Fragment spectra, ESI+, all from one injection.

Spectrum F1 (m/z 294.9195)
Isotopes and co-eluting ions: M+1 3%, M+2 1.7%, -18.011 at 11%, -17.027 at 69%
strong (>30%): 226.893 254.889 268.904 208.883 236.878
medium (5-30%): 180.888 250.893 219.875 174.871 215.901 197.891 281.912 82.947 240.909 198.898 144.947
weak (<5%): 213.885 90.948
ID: Reads as inorganic or metal-containing ion. (p = 0.80). Retention 771 s. CE 40.

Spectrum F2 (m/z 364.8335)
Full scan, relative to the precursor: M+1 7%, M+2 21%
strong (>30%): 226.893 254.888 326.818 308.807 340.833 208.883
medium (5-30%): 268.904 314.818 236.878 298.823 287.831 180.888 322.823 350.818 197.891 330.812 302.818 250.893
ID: Reads as inorganic or metal-containing ion. (p = 0.80). Retention 771 s. CE 40.

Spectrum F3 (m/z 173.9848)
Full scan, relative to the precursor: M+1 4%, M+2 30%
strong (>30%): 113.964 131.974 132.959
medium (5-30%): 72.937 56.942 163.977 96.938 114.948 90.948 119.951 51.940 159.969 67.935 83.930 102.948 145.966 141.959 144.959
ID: Reads as inorganic or metal-containing ion. (p = 0.80). Retention 772 s. CE 40.

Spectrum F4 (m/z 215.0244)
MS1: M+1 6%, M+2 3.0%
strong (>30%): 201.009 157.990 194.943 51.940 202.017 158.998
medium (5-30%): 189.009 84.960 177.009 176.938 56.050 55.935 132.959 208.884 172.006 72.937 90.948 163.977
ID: By mass alone: 56.050 C3H6N+. Retention 768 s. CE 40.

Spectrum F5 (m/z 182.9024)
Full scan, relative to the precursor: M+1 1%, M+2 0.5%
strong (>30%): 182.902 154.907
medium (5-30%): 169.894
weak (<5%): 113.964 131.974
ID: Reads as inorganic or metal-containing ion. (p = 0.80). Retention 773 s. CE 40.

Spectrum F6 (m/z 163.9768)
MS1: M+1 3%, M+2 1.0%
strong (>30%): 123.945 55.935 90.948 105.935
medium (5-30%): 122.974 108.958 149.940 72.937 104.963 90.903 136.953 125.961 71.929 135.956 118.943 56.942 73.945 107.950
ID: Reads as inorganic or metal-containing ion. (p = 0.80). Retention 774 s. CE 40.

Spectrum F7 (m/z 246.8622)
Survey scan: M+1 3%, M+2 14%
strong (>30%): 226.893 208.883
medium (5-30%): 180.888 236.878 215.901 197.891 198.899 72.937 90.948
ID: Reads as inorganic or metal-containing ion. (p = 0.80). Retention 774 s. CE 40.

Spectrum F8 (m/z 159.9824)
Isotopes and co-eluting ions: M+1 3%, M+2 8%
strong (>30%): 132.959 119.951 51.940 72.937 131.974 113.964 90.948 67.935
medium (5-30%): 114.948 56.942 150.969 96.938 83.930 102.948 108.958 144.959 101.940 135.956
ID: Reads as inorganic or metal-containing ion. (p = 0.80). Retention 774 s. CE 40.

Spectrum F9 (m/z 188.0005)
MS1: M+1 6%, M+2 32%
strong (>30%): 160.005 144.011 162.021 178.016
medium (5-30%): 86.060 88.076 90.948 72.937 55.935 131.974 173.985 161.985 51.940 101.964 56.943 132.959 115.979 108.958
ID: Neutral losses: CO to 160.005, CO2 to 144.011. Retention 773 s. CE 40.

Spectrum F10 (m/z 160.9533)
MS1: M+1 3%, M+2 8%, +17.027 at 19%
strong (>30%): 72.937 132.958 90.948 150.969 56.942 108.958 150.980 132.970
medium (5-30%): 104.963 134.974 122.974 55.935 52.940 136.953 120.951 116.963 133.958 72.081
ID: Reads as inorganic or metal-containing ion. (p = 0.80). Retention 772 s. CE 40.

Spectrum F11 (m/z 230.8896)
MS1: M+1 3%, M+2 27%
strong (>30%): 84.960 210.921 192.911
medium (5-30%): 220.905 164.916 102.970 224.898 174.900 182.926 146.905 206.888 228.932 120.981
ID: Reads as inorganic or metal-containing ion. (p = 0.80). Retention 771 s. CE 40.

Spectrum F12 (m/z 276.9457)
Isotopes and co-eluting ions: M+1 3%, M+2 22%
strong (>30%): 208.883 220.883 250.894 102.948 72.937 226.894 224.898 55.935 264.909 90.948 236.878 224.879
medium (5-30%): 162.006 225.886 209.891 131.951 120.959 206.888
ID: Reads as inorganic or metal-containing ion. (p = 0.80). Retention 767 s. CE 40.

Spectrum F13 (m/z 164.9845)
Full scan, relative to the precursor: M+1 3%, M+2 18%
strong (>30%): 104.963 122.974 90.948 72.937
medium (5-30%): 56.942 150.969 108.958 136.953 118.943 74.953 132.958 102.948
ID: Reads as inorganic or metal-containing ion. (p = 0.80). Retention 768 s. CE 40.

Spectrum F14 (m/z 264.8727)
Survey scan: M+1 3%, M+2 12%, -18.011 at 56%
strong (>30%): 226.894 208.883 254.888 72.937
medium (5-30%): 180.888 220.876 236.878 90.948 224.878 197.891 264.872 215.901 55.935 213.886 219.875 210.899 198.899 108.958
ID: Reads as inorganic or metal-containing ion. (p = 0.80). Retention 774 s. CE 40.

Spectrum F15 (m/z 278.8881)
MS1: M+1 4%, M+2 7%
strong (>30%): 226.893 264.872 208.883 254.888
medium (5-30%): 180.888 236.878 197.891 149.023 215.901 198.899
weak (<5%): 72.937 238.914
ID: Reads as inorganic or metal-containing ion. (p = 0.80). Retention 771 s. CE 40.

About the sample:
Source: Homo sapiens
Instrument: Thermo Q Exactive HF-X Orbitrap
Run details: material: monocytes (cultured cells); treatment: beta-glucan; method: reversed phase C18, positive mode; sample source: Cultured cells; chromatography: Reversed phase; ACQUITY UPLC BEH C18 (100 x 2.1mm,1.7um)
Data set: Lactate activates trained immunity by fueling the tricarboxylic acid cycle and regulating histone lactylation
